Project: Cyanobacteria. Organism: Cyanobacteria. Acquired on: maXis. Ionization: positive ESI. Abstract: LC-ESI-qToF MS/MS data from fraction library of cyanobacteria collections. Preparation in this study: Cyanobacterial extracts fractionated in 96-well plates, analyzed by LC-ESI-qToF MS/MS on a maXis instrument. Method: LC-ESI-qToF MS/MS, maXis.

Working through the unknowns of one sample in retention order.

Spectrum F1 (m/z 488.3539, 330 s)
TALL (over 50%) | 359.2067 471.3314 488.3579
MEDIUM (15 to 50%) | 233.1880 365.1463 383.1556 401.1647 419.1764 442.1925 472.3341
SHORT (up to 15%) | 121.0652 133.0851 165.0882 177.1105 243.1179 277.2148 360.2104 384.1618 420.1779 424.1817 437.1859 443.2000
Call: Likely CC(C)(C)CC(C)(C)c1ccc(OCCOCCOCCOCCOCCOCCO)cc1 (C26H46O7, [M+NH4]+). This scan alone may not settle the call.
Candidates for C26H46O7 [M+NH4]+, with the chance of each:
CC(C)(C)CC(C)(C)c1ccc(OCCOCCOCCOCCOCCOCCO)cc1, p=70%
other, p=30%
Annotated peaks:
121.0652 = C8H9O+
233.1880 = C16H25O+
359.2067 = C18H31O7+
471.3314 = C26H47O7+ (NH3 lost)
488.3579 = precursor

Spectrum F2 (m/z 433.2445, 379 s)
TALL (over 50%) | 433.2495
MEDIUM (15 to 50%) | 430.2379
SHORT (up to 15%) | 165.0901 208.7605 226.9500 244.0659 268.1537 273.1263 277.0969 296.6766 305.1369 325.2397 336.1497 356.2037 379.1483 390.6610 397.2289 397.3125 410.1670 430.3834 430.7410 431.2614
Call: Best ion formula, uncertain: C23H29N8O+.

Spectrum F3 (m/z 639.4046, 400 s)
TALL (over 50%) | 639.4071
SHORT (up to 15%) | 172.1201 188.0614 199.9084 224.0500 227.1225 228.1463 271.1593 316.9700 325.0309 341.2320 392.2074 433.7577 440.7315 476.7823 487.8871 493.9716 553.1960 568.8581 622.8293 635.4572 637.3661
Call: Best ion formula, uncertain: C33H60NaO10+. Another ion of the same compound would help confirm this.

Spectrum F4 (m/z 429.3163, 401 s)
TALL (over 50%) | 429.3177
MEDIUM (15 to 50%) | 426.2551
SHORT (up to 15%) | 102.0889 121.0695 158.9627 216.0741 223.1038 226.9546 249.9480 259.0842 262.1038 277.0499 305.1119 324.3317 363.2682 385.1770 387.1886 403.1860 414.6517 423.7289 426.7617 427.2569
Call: Best ion formula, uncertain: C22H46NaO6+. Another ion of the same compound would help confirm this.

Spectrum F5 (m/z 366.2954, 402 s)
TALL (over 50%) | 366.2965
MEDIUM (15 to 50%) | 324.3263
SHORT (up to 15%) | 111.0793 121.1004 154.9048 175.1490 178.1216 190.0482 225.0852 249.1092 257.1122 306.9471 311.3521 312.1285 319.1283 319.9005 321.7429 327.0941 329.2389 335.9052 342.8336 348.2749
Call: Best ion formula, uncertain: C20H41NNaO3+. Another ion of the same compound would help confirm this.

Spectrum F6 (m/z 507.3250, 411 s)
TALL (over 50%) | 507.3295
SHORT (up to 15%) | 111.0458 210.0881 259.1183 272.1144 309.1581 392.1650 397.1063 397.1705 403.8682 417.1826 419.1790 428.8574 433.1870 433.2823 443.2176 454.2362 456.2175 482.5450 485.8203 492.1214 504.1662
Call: Best ion formula, uncertain: C27H48NaO7+. Another ion of the same compound would help confirm this.

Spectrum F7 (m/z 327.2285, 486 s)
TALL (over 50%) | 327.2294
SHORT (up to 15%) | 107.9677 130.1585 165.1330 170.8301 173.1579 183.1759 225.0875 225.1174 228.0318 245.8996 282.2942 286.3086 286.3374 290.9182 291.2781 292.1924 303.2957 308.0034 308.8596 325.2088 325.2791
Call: Best ion formula, uncertain: C20H32NaO2+. Another ion of the same compound would help confirm this.

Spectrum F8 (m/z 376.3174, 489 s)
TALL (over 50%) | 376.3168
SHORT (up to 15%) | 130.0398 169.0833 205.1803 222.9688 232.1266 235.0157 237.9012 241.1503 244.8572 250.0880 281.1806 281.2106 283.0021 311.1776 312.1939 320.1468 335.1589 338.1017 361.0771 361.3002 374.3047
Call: Best ion formula, uncertain: C22H43NNaO2+. Another ion of the same compound would help confirm this.

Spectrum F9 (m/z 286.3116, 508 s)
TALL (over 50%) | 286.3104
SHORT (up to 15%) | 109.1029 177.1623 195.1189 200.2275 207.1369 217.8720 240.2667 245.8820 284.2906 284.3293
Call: Best ion formula, uncertain: C18H40NO+. This scan alone may not settle the call.

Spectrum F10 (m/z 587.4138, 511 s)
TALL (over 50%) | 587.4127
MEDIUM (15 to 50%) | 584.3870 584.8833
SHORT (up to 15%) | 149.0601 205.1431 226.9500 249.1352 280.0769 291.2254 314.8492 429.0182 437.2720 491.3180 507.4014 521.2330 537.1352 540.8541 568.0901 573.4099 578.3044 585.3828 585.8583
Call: Best ion formula, uncertain: C30H60NaO9+. Another ion of the same compound would help confirm this.

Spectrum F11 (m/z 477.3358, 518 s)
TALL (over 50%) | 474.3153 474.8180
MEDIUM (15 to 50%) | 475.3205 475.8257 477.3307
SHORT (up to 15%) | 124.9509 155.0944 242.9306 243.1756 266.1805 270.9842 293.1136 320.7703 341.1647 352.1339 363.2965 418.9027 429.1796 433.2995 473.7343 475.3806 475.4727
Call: Best ion formula, uncertain: C30H46NaO3+. Another ion of the same compound would help confirm this. Much of the strong signal is not assigned to this ion.

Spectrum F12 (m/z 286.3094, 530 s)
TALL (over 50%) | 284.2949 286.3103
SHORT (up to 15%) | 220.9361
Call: Best ion formula, uncertain: C18H40NO+. This scan alone may not settle the call.

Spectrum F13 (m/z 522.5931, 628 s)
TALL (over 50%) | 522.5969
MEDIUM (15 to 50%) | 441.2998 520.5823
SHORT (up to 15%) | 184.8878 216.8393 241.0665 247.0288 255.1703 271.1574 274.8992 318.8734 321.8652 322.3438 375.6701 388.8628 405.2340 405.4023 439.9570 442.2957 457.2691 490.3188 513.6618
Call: Best ion formula, uncertain: C36H76N+. This scan alone may not settle the call.

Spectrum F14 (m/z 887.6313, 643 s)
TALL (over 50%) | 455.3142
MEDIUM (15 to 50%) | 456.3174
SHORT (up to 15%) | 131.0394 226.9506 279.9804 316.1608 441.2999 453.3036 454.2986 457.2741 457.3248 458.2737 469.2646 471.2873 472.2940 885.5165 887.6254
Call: Best ion formula, uncertain: C54H88NaO8+. This scan alone may not settle the call.
Annotated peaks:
453.3036 = C29H41O4+
457.3248 = C27H46NaO4+

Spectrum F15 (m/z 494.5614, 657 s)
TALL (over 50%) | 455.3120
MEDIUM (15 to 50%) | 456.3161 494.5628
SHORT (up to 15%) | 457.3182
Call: Best ion formula, uncertain: C34H72N+. Much of the strong signal is not assigned to this ion.

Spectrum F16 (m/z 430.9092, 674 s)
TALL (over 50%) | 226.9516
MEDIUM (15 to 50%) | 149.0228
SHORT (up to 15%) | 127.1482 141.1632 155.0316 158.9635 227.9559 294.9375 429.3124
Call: Reads as inorganic or metal-containing ion.

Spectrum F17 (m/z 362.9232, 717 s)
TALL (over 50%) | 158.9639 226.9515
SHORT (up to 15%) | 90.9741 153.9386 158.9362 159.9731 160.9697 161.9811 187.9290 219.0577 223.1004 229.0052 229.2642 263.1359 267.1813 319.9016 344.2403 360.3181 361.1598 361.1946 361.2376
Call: Reads as inorganic or metal-containing ion.

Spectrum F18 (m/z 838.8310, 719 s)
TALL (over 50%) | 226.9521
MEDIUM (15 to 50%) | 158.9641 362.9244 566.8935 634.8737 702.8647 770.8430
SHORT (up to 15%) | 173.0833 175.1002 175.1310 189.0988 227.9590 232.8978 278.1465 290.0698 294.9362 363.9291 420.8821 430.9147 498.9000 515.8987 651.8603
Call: Probably not a sample metabolite as such: salt cluster ion, C12H8O20F6Na11+. This scan alone may not settle the call.

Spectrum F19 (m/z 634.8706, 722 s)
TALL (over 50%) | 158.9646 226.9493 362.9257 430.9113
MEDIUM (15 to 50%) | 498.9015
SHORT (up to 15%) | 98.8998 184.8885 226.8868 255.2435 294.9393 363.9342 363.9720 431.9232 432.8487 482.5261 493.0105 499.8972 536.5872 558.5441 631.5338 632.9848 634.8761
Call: Reads as inorganic or metal-containing ion. This scan alone may not settle the call.

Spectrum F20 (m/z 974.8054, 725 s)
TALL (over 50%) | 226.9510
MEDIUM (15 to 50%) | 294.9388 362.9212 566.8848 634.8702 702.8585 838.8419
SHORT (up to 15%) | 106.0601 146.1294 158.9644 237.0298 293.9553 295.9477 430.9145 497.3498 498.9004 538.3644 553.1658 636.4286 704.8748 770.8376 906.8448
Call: Probably not a sample metabolite as such: salt cluster ion, C14H14O28Na15+. This scan alone may not settle the call.

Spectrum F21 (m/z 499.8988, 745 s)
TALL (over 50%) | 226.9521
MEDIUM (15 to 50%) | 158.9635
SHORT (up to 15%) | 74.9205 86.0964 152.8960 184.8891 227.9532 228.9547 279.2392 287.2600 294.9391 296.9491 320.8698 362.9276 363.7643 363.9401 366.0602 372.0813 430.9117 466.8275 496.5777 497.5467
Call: Reads as inorganic or metal-containing ion.

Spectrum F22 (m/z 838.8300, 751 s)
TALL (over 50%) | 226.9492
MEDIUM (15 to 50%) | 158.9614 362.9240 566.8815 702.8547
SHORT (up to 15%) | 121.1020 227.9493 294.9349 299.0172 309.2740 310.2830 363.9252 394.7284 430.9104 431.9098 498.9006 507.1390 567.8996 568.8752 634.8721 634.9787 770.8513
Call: Probably not a sample metabolite as such: salt cluster ion, C12H8O20F6Na11+. This scan alone may not settle the call.
